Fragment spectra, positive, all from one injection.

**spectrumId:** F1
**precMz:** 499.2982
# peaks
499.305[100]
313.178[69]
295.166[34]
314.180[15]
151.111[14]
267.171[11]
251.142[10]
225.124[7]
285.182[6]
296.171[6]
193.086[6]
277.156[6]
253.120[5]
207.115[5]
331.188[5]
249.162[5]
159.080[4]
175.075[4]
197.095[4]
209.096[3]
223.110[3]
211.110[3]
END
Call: Formula candidates: C30H44O4P+ (score 0.65, explains 100%). If right, neutral C30H43O4P, [M+H]+. Assuming C30H44O4P+: main product ions: 225.124 C9H22O4P+, 209.096 C15H13O+, 159.080 C11H11O+, 151.111 C10H15O+. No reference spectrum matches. Eluted at 7.4 min.

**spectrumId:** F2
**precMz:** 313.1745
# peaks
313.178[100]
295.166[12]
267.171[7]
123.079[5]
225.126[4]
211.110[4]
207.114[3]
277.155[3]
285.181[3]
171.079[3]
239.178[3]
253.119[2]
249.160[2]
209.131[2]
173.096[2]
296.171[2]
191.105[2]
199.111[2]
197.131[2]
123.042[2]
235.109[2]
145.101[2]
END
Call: Precursor loses H2O to 295.166, CO to 285.181, 2 H2O to 277.155, CH2O2 + H2O to 249.160. Formula candidates: C13H30O6P+ (score 0.13, explains 96%). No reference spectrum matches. Eluted at 7.4 min.

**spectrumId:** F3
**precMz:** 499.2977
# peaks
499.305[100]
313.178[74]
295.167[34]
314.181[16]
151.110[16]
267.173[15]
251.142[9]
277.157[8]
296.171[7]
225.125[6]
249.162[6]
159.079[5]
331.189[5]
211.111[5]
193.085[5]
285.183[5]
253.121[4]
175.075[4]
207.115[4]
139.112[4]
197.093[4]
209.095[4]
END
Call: Formula candidates: C30H44O4P+ (score 0.68, explains 100%). If right, neutral C30H43O4P, [M+H]+. Assuming C30H44O4P+: main product ions: 197.093 C7H18O4P+, 159.079 C11H11O+, 151.110 C10H15O+, 139.112 C9H15O+. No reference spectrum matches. Eluted at 7.4 min.

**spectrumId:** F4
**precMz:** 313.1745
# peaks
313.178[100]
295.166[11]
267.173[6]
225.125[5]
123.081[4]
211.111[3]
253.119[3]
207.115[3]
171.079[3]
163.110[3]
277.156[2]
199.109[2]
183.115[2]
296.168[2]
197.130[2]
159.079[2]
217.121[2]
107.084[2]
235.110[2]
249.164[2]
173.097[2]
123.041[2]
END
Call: Formula candidates: C13H30O6P+ (score 0.15, explains 87%). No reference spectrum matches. Eluted at 7.5 min.

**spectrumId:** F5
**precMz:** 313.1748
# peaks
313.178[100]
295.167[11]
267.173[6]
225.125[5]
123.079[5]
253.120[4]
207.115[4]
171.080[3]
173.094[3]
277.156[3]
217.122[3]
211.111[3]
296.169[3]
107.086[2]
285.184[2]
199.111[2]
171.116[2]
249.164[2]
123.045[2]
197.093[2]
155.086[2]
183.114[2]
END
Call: Precursor loses 2 H2O to 277.156. Formula candidates: C15H25N2O5+ (score 0.81, explains 87%). If right, neutral C15H24N2O5, [M+H]+. Assuming C15H25N2O5+: main product ions: 295.167 C15H23N2O4+, 277.156 C15H21N2O3+, 267.173 C14H23N2O3+, 253.120 C12H17N2O4+, 225.125 C11H17N2O3+, 217.122 C14H17O2+, 207.115 C11H15N2O2+, 199.111 C14H15O+, 173.094 C12H13O+, 171.116 C13H15+, 171.080 C12H11O+, 155.086 C12H11+, 123.079 C8H11O+, 123.045 C7H7O2+, 107.086 C8H11+. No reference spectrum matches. Eluted at 7.5 min.

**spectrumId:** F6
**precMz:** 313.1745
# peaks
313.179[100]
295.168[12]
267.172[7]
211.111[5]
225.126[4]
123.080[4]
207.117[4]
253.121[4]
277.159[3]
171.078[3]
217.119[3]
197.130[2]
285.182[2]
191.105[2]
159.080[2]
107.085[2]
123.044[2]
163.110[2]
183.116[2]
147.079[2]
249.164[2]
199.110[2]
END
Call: Formula candidates: C15H25N2O5+ (score 0.77, explains 74%). If right, neutral C15H24N2O5, [M+H]+. Assuming C15H25N2O5+: assigned ions: 295.168 C15H23N2O4+, 285.182 C14H25N2O4+, 267.172 C14H23N2O3+, 253.121 C12H17N2O4+, 197.130 C10H17N2O2+, 191.105 C12H15O2+, 183.116 C14H15+, 171.078 C12H11O+, 163.110 C11H15O+, 159.080 C11H11O+, 147.079 C10H11O+, 123.080 C8H11O+, 123.044 C7H7O2+, 107.085 C8H11+. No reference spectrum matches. Eluted at 7.5 min.

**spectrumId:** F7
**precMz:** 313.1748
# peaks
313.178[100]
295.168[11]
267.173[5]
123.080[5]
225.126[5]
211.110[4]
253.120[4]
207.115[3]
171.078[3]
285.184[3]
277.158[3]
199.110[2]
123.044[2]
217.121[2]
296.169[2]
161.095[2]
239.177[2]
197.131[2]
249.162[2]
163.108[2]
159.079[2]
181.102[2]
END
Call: Formula candidates: C13H30O6P+ (score 0.19, explains 84%). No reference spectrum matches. Eluted at 7.5 min.

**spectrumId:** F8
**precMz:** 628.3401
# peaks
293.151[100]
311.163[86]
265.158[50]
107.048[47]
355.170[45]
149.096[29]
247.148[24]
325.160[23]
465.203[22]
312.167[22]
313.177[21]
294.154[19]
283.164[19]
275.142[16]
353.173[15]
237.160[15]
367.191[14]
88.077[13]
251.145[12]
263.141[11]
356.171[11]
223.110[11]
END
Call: Low-mass fragments fit 88.077 C4H10NO+. Formula candidates: C35H51NO7P+ (score 0.21, explains 100%). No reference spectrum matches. Eluted at 7.5 min.

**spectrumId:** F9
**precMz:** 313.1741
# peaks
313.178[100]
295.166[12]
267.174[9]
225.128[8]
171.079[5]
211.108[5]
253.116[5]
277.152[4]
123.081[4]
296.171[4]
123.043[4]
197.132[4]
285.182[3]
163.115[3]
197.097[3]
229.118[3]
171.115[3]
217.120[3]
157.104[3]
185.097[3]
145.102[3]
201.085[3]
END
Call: Precursor loses 2 H2O to 277.152. No confident formula. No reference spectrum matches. Eluted at 7.5 min.

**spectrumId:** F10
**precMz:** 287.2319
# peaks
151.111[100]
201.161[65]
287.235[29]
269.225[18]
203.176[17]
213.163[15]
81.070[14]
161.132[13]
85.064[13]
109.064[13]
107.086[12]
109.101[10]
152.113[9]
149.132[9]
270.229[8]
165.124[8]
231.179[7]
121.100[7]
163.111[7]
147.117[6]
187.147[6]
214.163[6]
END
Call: Low-mass fragments fit 109.101 C8H13+. Formula candidates: C15H31N2O3+ (score 0.29, explains 78%). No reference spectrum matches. Eluted at 7.7 min.

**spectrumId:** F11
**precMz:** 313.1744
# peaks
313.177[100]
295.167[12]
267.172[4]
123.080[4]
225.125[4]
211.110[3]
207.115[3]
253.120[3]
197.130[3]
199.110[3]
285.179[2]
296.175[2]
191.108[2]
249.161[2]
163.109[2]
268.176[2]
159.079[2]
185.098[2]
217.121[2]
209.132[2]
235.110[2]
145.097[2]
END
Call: Precursor loses CO to 285.179. Formula candidates: C15H25N2O5+ (score 0.80, explains 85%). If right, neutral C15H24N2O5, [M+H]+. Assuming C15H25N2O5+: assigned ions: 295.167 C15H23N2O4+, 285.179 C14H25N2O4+, 267.172 C14H23N2O3+, 253.120 C12H17N2O4+, 249.161 C14H21N2O2+, 235.110 C12H15N2O3+, 225.125 C11H17N2O3+, 217.121 C14H17O2+, 199.110 C14H15O+, 197.130 C10H17N2O2+, 191.108 C12H15O2+, 185.098 C13H13O+, 163.109 C11H15O+, 159.079 C11H11O+, 145.097 C6H13N2O2+, 123.080 C8H11O+. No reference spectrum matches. Eluted at 7.8 min.

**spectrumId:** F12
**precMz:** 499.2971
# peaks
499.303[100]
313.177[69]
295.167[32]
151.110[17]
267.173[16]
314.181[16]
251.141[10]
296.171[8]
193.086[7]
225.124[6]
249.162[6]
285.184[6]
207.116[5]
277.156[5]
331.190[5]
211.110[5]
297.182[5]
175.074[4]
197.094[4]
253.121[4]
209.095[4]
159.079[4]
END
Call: Formula candidates: C30H44O4P+ (score 0.75, explains 100%). If right, neutral C30H43O4P, [M+H]+. Assuming C30H44O4P+: assigned ions: 225.124 C9H22O4P+, 159.079 C11H11O+, 151.110 C10H15O+. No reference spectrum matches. Eluted at 7.8 min.

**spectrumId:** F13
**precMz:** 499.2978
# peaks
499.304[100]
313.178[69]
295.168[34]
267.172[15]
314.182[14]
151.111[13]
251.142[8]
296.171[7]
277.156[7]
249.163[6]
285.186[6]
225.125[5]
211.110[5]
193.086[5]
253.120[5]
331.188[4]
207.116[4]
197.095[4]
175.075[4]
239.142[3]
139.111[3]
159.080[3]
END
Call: Formula candidates: C30H44O4P+ (score 0.73, explains 100%). If right, neutral C30H43O4P, [M+H]+. Assuming C30H44O4P+: peaks explained: 159.080 C11H11O+, 151.111 C10H15O+, 139.111 C9H15O+. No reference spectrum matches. Eluted at 7.9 min.

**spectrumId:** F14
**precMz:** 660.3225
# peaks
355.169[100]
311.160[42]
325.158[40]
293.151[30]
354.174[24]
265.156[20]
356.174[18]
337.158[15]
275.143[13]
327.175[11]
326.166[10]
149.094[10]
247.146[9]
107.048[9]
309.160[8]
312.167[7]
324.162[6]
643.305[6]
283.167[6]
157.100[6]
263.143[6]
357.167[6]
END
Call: Formula candidates: C31H50NO14+ (score 0.26, explains 97%). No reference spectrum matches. Eluted at 8.0 min.

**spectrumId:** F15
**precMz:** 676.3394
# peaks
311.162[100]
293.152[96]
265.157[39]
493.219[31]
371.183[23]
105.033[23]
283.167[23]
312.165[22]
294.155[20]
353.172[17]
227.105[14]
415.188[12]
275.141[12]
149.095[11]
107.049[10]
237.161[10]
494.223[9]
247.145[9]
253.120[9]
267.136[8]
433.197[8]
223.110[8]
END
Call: Likely formula C39H46O9 ([M+NH4]+, ion C39H50NO9+). This scan alone may not settle the call. Estimated probability 0.89. Eluted at 8.0 min.
Peak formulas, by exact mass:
- 105.033: C7H5O+
- 107.049: C7H7O+
- 149.095: C10H13O+
- 223.110: C16H15O+
- 227.105: C15H15O2+
- 237.161: C18H21+
- 253.120: C17H17O2+
- 265.157: C19H21O+
- 267.136: C18H19O2+
- 275.141: C20H19O+
- 283.167: C19H23O2+
- 293.152: C20H21O2+
- 311.162: C20H23O3+
- 353.172: C22H25O4+
- 415.188: C27H27O4+
- 433.197: C27H29O5+
- 493.219: C29H33O7+

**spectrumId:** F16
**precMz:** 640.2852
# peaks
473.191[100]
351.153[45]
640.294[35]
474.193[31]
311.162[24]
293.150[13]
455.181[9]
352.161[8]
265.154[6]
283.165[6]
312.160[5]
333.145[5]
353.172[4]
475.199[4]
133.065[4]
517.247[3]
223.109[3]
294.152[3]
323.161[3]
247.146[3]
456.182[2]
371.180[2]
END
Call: Best ion formula, uncertain: C35H43O11+. The selected precursor is its M+1 isotope peak. Estimated probability 0.50. Eluted at 8.0 min.

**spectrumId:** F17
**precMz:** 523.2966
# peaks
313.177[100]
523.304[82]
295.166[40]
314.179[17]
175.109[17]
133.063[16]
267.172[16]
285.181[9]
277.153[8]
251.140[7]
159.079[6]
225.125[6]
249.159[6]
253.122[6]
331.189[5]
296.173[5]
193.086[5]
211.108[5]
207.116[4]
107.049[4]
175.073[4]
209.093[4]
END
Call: Formula candidates: C32H44O4P+ (score 0.14, explains 100%). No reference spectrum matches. Eluted at 8.1 min.

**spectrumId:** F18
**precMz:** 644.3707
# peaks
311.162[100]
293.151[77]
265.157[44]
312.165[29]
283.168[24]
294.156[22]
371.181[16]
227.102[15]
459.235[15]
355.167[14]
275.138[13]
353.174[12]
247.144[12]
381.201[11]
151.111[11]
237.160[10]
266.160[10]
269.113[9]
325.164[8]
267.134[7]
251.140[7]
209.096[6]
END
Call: Best ion formula, uncertain: C36H54NO9+. This scan alone may not settle the call. Estimated probability 0.59. Eluted at 8.1 min.
Peak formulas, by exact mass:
- 151.111: C10H15O+
- 209.096: C15H13O+
- 251.140: C18H19O+
- 265.157: C19H21O+
- 283.168: C19H23O2+
- 293.151: C20H21O2+
- 311.162: C20H23O3+
- 325.164: C17H25O6+
- 353.174: C22H25O4+
- 371.181: C22H27O5+
- 381.201: C24H29O4+
- 459.235: C26H35O7+

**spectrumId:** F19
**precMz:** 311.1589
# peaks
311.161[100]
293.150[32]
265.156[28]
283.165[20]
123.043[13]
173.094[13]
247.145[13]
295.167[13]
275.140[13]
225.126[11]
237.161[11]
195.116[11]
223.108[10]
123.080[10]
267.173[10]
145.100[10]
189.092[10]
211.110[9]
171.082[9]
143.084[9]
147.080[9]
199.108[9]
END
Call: Precursor loses H2O to 293.150, CO to 283.165, CH2O2 to 265.156, CH2O2 + H2O to 247.145. Formula candidates: C13H28O6P+ (score 0.29, explains 100%). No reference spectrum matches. Eluted at 8.1 min.

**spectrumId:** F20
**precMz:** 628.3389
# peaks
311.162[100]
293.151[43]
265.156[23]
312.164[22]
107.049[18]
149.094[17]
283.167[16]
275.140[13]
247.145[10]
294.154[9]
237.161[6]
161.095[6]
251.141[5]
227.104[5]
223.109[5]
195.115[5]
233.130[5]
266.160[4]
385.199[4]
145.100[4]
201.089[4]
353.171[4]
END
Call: Formula candidates: C35H51NO7P+ (score 0.16, explains 100%). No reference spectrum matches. Eluted at 8.1 min.

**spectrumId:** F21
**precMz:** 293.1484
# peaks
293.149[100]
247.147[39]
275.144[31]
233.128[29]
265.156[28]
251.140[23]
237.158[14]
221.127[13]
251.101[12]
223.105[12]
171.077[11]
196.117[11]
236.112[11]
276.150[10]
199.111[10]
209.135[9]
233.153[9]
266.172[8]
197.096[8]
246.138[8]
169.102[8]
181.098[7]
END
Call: Precursor loses C3H6 to 251.101, C2H4O2 to 233.128. No confident formula. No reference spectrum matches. Eluted at 8.2 min.

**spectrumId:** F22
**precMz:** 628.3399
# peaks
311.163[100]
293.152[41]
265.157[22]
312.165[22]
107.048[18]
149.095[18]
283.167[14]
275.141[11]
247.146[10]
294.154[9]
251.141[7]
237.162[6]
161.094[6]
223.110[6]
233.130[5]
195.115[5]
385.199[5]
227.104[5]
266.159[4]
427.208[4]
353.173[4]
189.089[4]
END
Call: Formula candidates: C35H51NO7P+ (score 0.21, explains 100%). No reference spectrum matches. Eluted at 8.2 min.

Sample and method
Species: Euphorbia lathyris
Instrument: Maxis II q-TOF
Preparation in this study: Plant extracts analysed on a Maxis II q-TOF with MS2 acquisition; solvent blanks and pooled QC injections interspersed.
Material: stem
Dataset: Various plant parts
Tags: Euphorbia, LC-MS
